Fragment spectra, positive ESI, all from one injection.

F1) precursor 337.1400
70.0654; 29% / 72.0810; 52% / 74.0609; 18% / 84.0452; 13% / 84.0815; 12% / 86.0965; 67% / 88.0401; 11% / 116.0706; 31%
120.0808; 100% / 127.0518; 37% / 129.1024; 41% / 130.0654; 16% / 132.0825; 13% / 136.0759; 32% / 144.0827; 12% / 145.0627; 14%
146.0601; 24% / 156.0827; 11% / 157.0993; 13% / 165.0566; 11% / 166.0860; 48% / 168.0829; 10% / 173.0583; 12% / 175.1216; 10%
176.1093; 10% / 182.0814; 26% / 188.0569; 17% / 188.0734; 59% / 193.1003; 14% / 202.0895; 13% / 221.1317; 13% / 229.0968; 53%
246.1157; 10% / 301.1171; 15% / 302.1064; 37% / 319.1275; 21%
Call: Tentative composition C16H21N2O6+. This scan alone may not settle the call. Estimated probability 0.68. Retention time: 1.3 min.
Assigned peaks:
- m/z 70.0654 C4H8N+
- m/z 72.0810 C4H10N+
- m/z 74.0609 C3H8NO+
- m/z 84.0452 C4H6NO+
- m/z 84.0815 C5H10N+
- m/z 86.0965 C5H12N+
- m/z 88.0401 C3H6NO2+
- m/z 116.0706 C5H10NO2+
- m/z 120.0808 C8H10N+
- m/z 129.1024 C6H13N2O+
- m/z 130.0654 C9H8N+
- m/z 136.0759 C8H10NO+
- m/z 146.0601 C9H8NO+
- m/z 165.0566 C12H7N+•
- m/z 166.0860 C9H12NO2+
- m/z 182.0814 C9H12NO3+
- m/z 188.0569 C10H8N2O2+•
- m/z 193.1003 C15H13+
- m/z 229.0968 C13H13N2O2+
- m/z 301.1171 C16H17N2O4+
- m/z 319.1275 C16H19N2O5+

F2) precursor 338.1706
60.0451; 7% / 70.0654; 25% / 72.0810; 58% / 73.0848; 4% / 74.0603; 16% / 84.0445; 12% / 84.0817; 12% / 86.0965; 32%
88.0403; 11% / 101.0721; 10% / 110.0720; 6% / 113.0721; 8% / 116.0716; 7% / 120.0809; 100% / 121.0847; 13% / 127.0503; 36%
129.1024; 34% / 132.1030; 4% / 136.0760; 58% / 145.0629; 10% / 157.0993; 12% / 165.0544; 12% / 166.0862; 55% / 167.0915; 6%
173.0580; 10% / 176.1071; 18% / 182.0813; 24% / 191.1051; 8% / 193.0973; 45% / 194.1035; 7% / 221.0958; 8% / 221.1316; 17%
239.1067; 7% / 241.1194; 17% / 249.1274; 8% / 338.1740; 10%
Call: [M+H]+ of C16H23N3O5; a weak lead is Val-Gly-Tyr, CC(C)C(N)C(=O)NCC(=O)NC(Cc1ccc(O)cc1)C(=O)O or something close to it. Estimated probability 0.52. Retention time: 1.4 min.
Assigned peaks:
- m/z 60.0451 C2H6NO+
- m/z 70.0654 C4H8N+
- m/z 72.0810 C4H10N+
- m/z 74.0603 C3H8NO+
- m/z 84.0445 C4H6NO+
- m/z 84.0817 C5H10N+
- m/z 86.0965 C5H12N+
- m/z 88.0403 C3H6NO2+
- m/z 110.0720 C5H8N3+
- m/z 116.0716 C5H10NO2+
- m/z 120.0809 C8H10N+
- m/z 127.0503 C5H7N2O2+
- m/z 129.1024 C6H13N2O+
- m/z 136.0760 C8H10NO+
- m/z 165.0544 C9H9O3+
- m/z 166.0862 C9H12NO2+
- m/z 173.0580 C9H7N3O+•
- m/z 176.1071 C11H14NO+
- m/z 182.0813 C9H12NO3+
- m/z 193.0973 C10H13N2O2+
- m/z 241.1194 C11H17N2O4+
- m/z 338.1740 C16H24N3O5+ (precursor)
Structure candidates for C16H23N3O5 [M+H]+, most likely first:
- Val-Gly-Tyr, CC(C)C(N)C(=O)NCC(=O)NC(Cc1ccc(O)cc1)C(=O)O, p=0.34
- Gly-Val-Tyr, CC(C)C(NC(=O)CN)C(=O)NC(Cc1ccc(O)cc1)C(=O)O, p=0.08
- something else, p=0.58

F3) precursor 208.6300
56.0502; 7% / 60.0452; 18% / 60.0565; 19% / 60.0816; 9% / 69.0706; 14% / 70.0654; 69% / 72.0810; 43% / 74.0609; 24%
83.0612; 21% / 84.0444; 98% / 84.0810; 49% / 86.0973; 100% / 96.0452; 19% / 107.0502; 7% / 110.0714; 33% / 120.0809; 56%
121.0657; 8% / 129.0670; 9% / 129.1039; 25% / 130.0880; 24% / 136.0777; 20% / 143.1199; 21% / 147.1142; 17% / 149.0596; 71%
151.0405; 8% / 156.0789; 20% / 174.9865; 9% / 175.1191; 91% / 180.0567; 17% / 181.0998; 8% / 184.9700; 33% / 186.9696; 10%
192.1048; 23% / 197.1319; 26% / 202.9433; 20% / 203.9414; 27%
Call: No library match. Formula: undetermined. Retention time: 1.5 min.

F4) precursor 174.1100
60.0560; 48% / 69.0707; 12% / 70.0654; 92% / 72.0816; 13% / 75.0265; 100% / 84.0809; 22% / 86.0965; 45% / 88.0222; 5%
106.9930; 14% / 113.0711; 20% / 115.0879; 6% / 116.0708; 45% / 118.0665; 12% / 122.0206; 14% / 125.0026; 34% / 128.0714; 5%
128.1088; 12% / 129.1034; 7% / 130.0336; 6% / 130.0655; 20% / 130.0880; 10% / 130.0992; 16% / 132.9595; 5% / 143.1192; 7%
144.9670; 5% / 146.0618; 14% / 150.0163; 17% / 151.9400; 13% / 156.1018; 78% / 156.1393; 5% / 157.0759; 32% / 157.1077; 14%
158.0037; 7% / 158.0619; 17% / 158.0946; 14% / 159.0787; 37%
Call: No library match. Formula: undetermined. Low-mass fragments fit 128.0714 C6H10NO2+, 116.0708 C5H10NO2+, 113.0711 C5H9N2O+. Retention time: 1.5 min.

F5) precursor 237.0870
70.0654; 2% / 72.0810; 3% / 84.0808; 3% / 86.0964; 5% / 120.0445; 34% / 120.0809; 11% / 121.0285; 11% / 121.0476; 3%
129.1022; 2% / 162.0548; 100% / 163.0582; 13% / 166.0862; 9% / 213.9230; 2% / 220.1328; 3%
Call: [M+H]+ of C11H12N2O4, probably 2-[(4-acetamidobenzoyl)amino]acetic acid, CC(=O)Nc1ccc(C(=O)NCC(=O)O)cc1. Likely class: Benzene and substituted derivatives. Estimated probability 0.73. Retention time: 1.5 min.
Assigned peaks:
- m/z 120.0445 C7H6NO+
- m/z 120.0809 C8H10N+
- m/z 121.0285 C7H5O2+
- m/z 162.0548 C9H8NO2+
- m/z 166.0862 C9H12NO2+
Structure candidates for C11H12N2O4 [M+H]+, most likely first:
- 2-[(4-acetamidobenzoyl)amino]acetic acid, CC(=O)Nc1ccc(C(=O)NCC(=O)O)cc1, p=0.73
- something else, p=0.27

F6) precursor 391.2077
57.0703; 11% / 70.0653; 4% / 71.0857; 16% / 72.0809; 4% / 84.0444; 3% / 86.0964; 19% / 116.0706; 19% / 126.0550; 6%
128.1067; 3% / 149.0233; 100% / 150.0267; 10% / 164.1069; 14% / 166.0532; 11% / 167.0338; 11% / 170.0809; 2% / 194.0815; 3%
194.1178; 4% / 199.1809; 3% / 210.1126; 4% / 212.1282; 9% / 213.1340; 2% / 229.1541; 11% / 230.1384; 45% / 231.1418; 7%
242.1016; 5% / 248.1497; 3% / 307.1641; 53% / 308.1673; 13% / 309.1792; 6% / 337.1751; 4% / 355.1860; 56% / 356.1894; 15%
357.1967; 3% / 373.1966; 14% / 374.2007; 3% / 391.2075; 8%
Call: Ion C17H31N2O8+, likely [M+H]+ of C17H30N2O8; structure open. This scan alone may not settle the call. Estimated probability 0.79. Retention time: 1.5 min.
Assigned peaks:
- m/z 57.0703 C4H9+
- m/z 70.0653 C4H8N+
- m/z 71.0857 C5H11+
- m/z 86.0964 C5H12N+
- m/z 116.0706 C5H10NO2+
- m/z 126.0550 C6H8NO2+
- m/z 149.0233 C8H5O3+
- m/z 164.1069 C10H14NO+
- m/z 166.0532 C11H6N2+•
- m/z 167.0338 C8H7O4+
- m/z 194.1178 C11H16NO2+
- m/z 212.1282 C11H18NO3+
- m/z 229.1541 C11H21N2O3+
- m/z 230.1384 C11H20NO4+
- m/z 242.1016 C11H16NO5+
- m/z 307.1641 C16H23N2O4+
- m/z 309.1792 C16H25N2O4+
- m/z 337.1751 C17H25N2O5+
- m/z 355.1860 C17H27N2O6+
- m/z 373.1966 C17H29N2O7+
- m/z 391.2075 C17H31N2O8+ (precursor)

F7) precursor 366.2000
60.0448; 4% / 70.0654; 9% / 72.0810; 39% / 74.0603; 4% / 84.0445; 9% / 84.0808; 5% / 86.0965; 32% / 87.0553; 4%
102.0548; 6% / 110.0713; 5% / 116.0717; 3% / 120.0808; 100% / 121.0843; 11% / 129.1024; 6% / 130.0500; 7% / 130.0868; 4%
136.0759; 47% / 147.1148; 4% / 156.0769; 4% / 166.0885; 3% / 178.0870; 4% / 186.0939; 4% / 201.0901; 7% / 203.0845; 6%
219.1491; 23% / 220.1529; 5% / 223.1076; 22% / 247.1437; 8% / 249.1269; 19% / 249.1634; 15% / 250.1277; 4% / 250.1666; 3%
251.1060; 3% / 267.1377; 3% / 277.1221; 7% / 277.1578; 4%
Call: [M+H]+ of C18H27N3O5; a weak lead is Val-Phe-Thr, CC(C)C(N)C(=O)NC(Cc1ccccc1)C(=O)NC(C(=O)O)C(C)O or something close to it. Likely class: Polypeptides. Estimated probability 0.69. Retention time: 1.6 min.
Assigned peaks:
- m/z 70.0654 C4H8N+
- m/z 72.0810 C4H10N+
- m/z 84.0445 C4H6NO+
- m/z 84.0808 C5H10N+
- m/z 86.0965 C5H12N+
- m/z 102.0548 C4H8NO2+
- m/z 110.0713 C5H8N3+
- m/z 120.0808 C8H10N+
- m/z 129.1024 C6H13N2O+
- m/z 130.0500 C5H8NO3+
- m/z 136.0759 C8H10NO+
- m/z 178.0870 C10H12NO2+
- m/z 201.0901 C13H13O2+
- m/z 203.0845 C16H11+
- m/z 219.1491 C13H19N2O+
- m/z 223.1076 C11H15N2O3+
- m/z 247.1437 C14H19N2O2+
- m/z 249.1269 C16H15N3+•
Structure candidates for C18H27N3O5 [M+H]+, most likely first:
- Val-Phe-Thr, CC(C)C(N)C(=O)NC(Cc1ccccc1)C(=O)NC(C(=O)O)C(C)O, p=0.69
- something else, p=0.31

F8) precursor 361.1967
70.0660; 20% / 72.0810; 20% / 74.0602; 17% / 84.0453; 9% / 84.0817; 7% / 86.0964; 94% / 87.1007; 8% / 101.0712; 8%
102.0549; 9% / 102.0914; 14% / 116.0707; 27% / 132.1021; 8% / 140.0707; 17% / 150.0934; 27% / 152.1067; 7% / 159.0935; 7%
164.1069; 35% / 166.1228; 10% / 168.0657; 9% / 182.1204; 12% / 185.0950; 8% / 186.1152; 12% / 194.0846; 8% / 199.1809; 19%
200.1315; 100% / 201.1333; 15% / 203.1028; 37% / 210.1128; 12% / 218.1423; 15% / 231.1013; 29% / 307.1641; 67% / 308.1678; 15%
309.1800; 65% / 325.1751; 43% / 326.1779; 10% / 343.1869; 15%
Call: Ion C16H29N2O7+, likely [M+H]+ of C16H28N2O7; structure open. Estimated probability 0.81. Retention time: 1.6 min.
Assigned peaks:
- m/z 70.0660 C4H8N+
- m/z 72.0810 C4H10N+
- m/z 74.0602 C3H8NO+
- m/z 84.0453 C4H6NO+
- m/z 84.0817 C5H10N+
- m/z 86.0964 C5H12N+
- m/z 101.0712 C4H9N2O+
- m/z 102.0549 C4H8NO2+
- m/z 102.0914 C5H12NO+
- m/z 116.0707 C5H10NO2+
- m/z 132.1021 C6H14NO2+
- m/z 140.0707 C7H10NO2+
- m/z 152.1067 C9H14NO+
- m/z 164.1069 C10H14NO+
- m/z 166.1228 C10H16NO+
- m/z 168.0657 C8H10NO3+
- m/z 185.0950 C13H13O+
- m/z 186.1152 C12H14N2+•
- m/z 199.1809 C11H23N2O+
- m/z 200.1315 C13H16N2+•
- m/z 203.1028 C8H15N2O4+
- m/z 210.1128 C11H16NO3+
- m/z 218.1423 C13H18N2O+•
- m/z 231.1013 C14H15O3+
- m/z 307.1641 C16H23N2O4+
- m/z 325.1751 C16H25N2O5+
- m/z 343.1869 C16H27N2O6+

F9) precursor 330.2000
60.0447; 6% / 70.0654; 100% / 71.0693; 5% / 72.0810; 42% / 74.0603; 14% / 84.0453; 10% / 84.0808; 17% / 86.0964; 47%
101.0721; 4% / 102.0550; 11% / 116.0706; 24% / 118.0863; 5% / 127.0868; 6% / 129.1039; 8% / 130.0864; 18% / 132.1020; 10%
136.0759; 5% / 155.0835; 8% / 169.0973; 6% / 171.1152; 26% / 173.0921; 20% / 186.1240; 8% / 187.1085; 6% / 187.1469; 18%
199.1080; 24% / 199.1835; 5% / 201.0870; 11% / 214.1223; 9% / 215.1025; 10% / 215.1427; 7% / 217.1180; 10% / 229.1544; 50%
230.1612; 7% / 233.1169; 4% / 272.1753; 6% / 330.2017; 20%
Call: Ion C15H28N3O5+, likely [M+H]+ of C15H27N3O5; structure open. Estimated probability 0.84. Retention time: 1.6 min.
Assigned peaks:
- m/z 60.0447 C2H6NO+
- m/z 70.0654 C4H8N+
- m/z 72.0810 C4H10N+
- m/z 74.0603 C3H8NO+
- m/z 84.0453 C4H6NO+
- m/z 84.0808 C5H10N+
- m/z 86.0964 C5H12N+
- m/z 102.0550 C4H8NO2+
- m/z 116.0706 C5H10NO2+
- m/z 118.0863 C5H12NO2+
- m/z 127.0868 C6H11N2O+
- m/z 130.0864 C6H12NO2+
- m/z 132.1020 C6H14NO2+
- m/z 136.0759 C8H10NO+
- m/z 169.0973 C8H13N2O2+
- m/z 173.0921 C7H13N2O3+
- m/z 186.1240 C8H16N3O2+
- m/z 187.1085 C8H15N2O3+
- m/z 187.1469 C14H19+
- m/z 199.1080 C9H15N2O3+
- m/z 201.0870 C8H13N2O4+
- m/z 214.1223 C14H16NO+
- m/z 215.1025 C9H15N2O4+
- m/z 217.1180 C9H17N2O4+
- m/z 229.1544 C11H21N2O3+
- m/z 330.2017 C15H28N3O5+ (precursor)

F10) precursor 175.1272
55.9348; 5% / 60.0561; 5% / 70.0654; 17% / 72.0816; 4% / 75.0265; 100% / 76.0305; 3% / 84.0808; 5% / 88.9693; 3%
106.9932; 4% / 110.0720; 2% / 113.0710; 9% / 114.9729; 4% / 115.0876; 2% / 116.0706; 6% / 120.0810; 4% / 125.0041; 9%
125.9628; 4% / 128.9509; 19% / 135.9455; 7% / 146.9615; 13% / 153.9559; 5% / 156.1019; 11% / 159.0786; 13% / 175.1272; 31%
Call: Tentative composition C8H19N2S+. Estimated probability 0.72. Retention time: 1.6 min.
Assigned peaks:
- m/z 70.0654 C4H8N+
- m/z 72.0816 C4H10N+
- m/z 75.0265 C3H7S+
- m/z 84.0808 C5H10N+
- m/z 175.1272 C8H19N2S+ (precursor)

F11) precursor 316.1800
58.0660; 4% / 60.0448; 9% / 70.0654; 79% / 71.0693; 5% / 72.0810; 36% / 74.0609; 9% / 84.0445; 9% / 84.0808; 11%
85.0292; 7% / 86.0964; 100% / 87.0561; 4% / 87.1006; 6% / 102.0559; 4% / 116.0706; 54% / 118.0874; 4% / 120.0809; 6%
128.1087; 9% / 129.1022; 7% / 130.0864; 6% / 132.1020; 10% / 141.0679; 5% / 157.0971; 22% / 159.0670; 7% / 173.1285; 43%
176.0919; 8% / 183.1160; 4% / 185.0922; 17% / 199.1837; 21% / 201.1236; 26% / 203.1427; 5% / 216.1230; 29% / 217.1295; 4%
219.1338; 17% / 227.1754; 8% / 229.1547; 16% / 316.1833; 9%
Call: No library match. Formula: undetermined. Low-mass fragments fit 120.0809 C8H10N+, 116.0706 C5H10NO2+, 86.0964 C5H12N+, 85.0292 C4H5O2+, 84.0808 C5H10N+, 84.0445 C4H6NO+, 74.0609 C3H8NO+, 72.0810 C4H10N+, 70.0654 C4H8N+, 60.0448 C2H6NO+. Retention time: 1.6 min.

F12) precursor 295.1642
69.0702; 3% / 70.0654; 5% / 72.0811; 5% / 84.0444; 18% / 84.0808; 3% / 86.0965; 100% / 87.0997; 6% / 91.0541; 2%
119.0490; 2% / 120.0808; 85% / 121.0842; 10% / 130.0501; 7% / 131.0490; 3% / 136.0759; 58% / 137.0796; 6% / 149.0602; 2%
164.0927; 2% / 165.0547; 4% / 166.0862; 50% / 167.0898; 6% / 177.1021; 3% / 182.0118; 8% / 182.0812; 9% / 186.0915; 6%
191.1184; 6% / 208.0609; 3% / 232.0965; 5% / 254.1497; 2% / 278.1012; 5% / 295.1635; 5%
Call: [M+H]+ of C15H22N2O4; probably H-Tyr-Leu-OH, CC(C)CC(NC(=O)C(N)Cc1ccc(O)cc1)C(=O)O or a near isomer. Likely class: Carboxylic acids and derivatives. Estimated probability 0.77. Retention time: 1.6 min.
Assigned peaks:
- m/z 70.0654 C4H8N+
- m/z 72.0811 C4H10N+
- m/z 84.0444 C4H6NO+
- m/z 86.0965 C5H12N+
- m/z 120.0808 C8H10N+
- m/z 130.0501 C5H8NO3+
- m/z 136.0759 C8H10NO+
- m/z 166.0862 C9H12NO2+
- m/z 182.0812 C9H12NO3+
- m/z 186.0915 C12H12NO+
- m/z 191.1184 C11H15N2O+
- m/z 232.0965 C13H14NO3+
- m/z 295.1635 C15H23N2O4+ (precursor)

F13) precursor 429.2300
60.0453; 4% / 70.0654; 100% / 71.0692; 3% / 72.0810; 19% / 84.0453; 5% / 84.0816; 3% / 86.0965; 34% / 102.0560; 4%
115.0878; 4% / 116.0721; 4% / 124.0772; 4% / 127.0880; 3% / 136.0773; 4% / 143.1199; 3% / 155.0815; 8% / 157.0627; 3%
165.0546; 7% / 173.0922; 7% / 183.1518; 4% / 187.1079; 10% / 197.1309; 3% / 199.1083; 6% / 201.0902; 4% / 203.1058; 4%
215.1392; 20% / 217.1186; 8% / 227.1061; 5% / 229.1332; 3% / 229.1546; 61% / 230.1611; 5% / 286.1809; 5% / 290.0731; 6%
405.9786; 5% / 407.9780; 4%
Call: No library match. Formula: undetermined. Low-mass fragments fit 86.0965 C5H12N+, 72.0810 C4H10N+, 70.0654 C4H8N+. Retention time: 1.6 min.

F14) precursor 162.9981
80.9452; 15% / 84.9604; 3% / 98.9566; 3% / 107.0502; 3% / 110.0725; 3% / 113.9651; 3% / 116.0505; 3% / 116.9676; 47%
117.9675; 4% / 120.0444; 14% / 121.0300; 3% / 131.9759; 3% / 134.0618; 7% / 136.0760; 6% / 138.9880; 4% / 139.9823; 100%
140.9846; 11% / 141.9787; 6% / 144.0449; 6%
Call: Reads as inorganic or metal-containing ion. Estimated probability 0.80. Retention time: 1.7 min.

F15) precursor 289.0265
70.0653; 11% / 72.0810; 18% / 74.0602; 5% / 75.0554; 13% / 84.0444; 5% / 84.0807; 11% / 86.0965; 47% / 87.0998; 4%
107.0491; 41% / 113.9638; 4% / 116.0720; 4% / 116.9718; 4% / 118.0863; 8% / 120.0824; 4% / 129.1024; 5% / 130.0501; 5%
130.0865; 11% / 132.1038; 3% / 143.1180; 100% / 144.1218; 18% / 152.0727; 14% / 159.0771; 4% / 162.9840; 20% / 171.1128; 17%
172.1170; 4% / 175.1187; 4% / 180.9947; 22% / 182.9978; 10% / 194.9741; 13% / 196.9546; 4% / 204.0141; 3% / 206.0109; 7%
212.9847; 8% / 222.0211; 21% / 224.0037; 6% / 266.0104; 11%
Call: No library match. Formula: undetermined. Low-mass fragments fit 86.0965 C5H12N+, 84.0807 C5H10N+, 84.0444 C4H6NO+, 75.0554 C2H7N2O+, 72.0810 C4H10N+, 70.0653 C4H8N+. Retention time: 1.7 min.

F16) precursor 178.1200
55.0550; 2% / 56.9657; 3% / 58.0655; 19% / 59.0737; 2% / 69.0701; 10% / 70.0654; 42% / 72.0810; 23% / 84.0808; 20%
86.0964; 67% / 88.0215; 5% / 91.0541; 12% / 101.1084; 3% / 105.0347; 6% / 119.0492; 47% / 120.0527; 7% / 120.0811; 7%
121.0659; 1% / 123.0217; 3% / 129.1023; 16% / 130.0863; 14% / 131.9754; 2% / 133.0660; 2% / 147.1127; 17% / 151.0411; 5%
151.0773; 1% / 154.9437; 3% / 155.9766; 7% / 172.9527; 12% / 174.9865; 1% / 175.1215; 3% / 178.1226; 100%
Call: Ion C11H16NO+, likely [M+H]+ of C11H15NO; structure open. Estimated probability 0.86. Retention time: 1.7 min.
Assigned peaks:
- m/z 58.0655 C3H8N+
- m/z 69.0701 C5H9+
- m/z 70.0654 C4H8N+
- m/z 72.0810 C4H10N+
- m/z 84.0808 C5H10N+
- m/z 86.0964 C5H12N+
- m/z 91.0541 C7H7+
- m/z 119.0492 C8H7O+
- m/z 120.0811 C8H10N+
- m/z 178.1226 C11H16NO+ (precursor)

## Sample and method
Source: Mus musculus
Mass spectrometer: Q Exactive
Study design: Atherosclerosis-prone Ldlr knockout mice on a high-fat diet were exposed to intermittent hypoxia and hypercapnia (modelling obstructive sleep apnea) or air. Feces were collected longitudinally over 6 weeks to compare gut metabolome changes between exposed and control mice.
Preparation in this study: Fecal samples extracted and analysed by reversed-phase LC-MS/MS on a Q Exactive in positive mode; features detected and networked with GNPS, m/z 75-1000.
Run details: treatment: intermittent hypoxia and hypercapnia; medium: high-fat diet; health: obstructive sleep apnea model; material: feces; genotype: Ldlr knockout; time: age 13.5 weeks; method: RPLC positive mode Q Exactive
Project: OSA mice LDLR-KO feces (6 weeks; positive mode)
